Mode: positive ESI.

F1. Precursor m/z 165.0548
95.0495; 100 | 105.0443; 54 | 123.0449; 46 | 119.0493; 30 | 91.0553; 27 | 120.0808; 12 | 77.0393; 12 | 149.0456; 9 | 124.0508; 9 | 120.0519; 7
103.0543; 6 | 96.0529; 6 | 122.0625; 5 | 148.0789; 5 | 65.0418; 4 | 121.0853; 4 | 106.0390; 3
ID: Neutral losses: C2H2O to 123.0449, CH2O2 to 119.0493, C2H2O3 to 91.0553. By mass alone: 103.0543 C8H7+, 91.0553 C7H7+, 77.0393 C6H5+. Often a marker: 91.0553 (benzyl or tropylium); isomers are possible. Retention 21 s.

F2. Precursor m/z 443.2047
216.1244; 100 <C10H18NO4+> | 359.1642; 85 | 150.0912; 63 <C9H12NO+> | 407.1854; 49 <C20H27N2O7+> | 198.1137; 43 <C10H16NO3+> | 389.1717; 29 <C20H25N2O6+> | 360.1646; 26 | 182.1191; 25 <C10H16NO2+> | 182.0823; 23 <C9H12NO3+> | 180.1036; 22 <C10H14NO2+>
408.1865; 21 | 233.0772; 19 <C8H13N2O6+> | 337.1060; 18 | 260.0931; 17 | 164.0486; 13 | 280.1183; 13 <C14H18NO5+> | 217.1275; 12 | 154.0882; 11
ID: Ion C20H31N2O9+, likely [M+H]+ of C20H30N2O9; structure open. Class: Carboxylic acids and derivatives. Estimated probability 0.82. Retention 38 s.
Ranked candidates for C20H30N2O9 [M+H]+: CC(C)C(NCC1(O)OCC(O)C(O)C1O)C(=O)NC(Cc1ccc(O)cc1)C(=O)O (18%); CC(C)C(NCC(=O)C(O)C(O)C(O)CO)C(=O)NC(Cc1ccc(O)cc1)C(=O)O (in silico) (10%); none of these (72%)

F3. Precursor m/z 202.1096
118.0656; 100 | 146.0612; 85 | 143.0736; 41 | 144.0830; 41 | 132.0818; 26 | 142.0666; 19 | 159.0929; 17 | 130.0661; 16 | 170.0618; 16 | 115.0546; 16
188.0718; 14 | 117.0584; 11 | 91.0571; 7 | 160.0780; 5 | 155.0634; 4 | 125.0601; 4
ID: By mass alone: 142.0666 C10H8N+, 132.0818 C9H10N+, 130.0661 C9H8N+. Often a marker: 130.0661 (indole methylene); isomers are possible. Retention 54 s.

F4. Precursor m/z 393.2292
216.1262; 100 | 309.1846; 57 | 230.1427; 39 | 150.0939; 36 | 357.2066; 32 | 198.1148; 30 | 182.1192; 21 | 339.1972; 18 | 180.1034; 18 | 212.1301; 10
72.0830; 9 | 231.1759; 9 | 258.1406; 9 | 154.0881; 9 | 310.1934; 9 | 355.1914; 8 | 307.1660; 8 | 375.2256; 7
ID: Neutral losses: 2 H2O to 357.2066, 3 H2O to 339.1972. Retention 79 s.

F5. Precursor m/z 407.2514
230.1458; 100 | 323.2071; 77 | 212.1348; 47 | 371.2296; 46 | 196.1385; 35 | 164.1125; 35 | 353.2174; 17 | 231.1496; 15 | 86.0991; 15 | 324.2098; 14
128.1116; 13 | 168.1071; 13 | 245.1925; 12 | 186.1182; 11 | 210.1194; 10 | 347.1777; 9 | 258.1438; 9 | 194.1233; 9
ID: Neutral losses: 2 H2O to 371.2296, 3 H2O to 353.2174. Retention 144 s.

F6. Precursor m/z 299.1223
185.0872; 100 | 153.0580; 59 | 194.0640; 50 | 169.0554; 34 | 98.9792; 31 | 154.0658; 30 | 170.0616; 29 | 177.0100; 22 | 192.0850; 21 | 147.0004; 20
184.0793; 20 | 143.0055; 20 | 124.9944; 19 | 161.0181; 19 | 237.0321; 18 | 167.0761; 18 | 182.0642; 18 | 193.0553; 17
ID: Candidate ion formulas, none certain: C17H19N2OS+ (82% of fragment height). If right, neutral C17H18N2OS, [M+H]+. Assuming C17H19N2OS+: fragments: 194.0640 C10H12NOS+, 192.0850 C11H14NS+, 184.0793 C9H14NOS+, 182.0642 C9H12NOS+, 170.0616 C11H8NO+, 161.0181 C8H5N2S+, 154.0658 C11H8N+. Retention 150 s.

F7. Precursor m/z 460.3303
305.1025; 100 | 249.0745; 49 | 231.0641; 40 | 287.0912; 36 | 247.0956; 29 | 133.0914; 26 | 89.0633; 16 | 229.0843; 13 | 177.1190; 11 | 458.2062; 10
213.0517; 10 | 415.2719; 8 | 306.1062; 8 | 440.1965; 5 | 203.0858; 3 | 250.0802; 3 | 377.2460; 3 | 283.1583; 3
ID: Best ion formula, uncertain: C24H46NO7+. The call may need more than this one scan. Much of the strong signal is not assigned to this ion. Retention 179 s.

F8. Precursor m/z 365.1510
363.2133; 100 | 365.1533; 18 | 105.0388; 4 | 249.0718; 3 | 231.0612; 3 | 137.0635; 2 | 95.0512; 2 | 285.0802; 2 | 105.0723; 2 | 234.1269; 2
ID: Best ion formula, uncertain: C19H22N2NaO4+. Another ion of the same compound would help confirm this. Much of the strong signal is not assigned to this ion. Retention 182 s.

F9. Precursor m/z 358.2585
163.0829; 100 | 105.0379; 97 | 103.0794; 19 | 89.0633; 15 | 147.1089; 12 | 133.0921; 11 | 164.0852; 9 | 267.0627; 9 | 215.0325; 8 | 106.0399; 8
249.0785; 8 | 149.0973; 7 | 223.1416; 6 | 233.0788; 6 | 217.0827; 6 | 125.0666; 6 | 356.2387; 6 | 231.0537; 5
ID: Best ion formula, uncertain: C19H36NO5+. The call may need more than this one scan. Much of the strong signal is not assigned to this ion. Retention 182 s.

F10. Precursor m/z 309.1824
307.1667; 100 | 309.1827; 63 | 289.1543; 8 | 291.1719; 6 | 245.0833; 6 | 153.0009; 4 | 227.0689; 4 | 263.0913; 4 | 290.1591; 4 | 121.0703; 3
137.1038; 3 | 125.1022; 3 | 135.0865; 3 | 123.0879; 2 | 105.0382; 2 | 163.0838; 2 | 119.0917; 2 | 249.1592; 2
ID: Candidate ion formulas, none certain: C16H25N2O4+ (44% of fragment height). Retention 214 s.

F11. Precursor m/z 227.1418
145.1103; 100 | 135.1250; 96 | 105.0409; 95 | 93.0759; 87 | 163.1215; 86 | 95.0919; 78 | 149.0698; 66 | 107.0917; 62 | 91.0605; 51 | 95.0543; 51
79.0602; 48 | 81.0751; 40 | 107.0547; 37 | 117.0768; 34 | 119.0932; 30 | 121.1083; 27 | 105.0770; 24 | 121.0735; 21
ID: Unassigned. Retention 248 s.

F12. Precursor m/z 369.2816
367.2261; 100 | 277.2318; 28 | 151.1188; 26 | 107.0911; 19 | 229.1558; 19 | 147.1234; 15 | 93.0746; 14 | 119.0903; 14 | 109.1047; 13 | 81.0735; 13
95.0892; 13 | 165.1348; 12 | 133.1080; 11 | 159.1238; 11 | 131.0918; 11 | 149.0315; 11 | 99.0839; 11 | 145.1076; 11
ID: By mass alone: 147.1234 C5H15N4O+, 145.1076 C5H13N4O+. Retention 270 s.

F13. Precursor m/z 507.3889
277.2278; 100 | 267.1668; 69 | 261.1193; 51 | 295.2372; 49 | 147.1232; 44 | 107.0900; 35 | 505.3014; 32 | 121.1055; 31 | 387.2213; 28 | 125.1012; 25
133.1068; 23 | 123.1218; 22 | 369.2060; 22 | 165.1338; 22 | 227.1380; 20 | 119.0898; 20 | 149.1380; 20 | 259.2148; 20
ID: By mass alone: 147.1232 C5H15N4O+. Retention 282 s.

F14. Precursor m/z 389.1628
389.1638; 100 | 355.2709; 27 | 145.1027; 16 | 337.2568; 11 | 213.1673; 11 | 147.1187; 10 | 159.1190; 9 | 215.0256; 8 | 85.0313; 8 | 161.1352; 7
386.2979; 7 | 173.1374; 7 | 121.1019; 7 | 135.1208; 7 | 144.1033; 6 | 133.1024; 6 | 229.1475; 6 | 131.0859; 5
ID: By mass alone: 144.1033 C7H14NO2+, 133.1024 C10H13+, 131.0859 C10H11+, 121.1019 C9H13+. Retention 317 s.

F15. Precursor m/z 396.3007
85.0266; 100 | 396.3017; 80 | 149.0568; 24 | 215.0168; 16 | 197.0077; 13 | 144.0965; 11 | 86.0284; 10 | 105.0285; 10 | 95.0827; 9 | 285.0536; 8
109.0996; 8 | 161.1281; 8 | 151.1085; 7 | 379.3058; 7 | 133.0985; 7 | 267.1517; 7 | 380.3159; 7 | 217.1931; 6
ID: Not annotated. Retention 375 s.

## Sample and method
Organism or sample type: Homo sapiens
Acquired on: maXis
Preparation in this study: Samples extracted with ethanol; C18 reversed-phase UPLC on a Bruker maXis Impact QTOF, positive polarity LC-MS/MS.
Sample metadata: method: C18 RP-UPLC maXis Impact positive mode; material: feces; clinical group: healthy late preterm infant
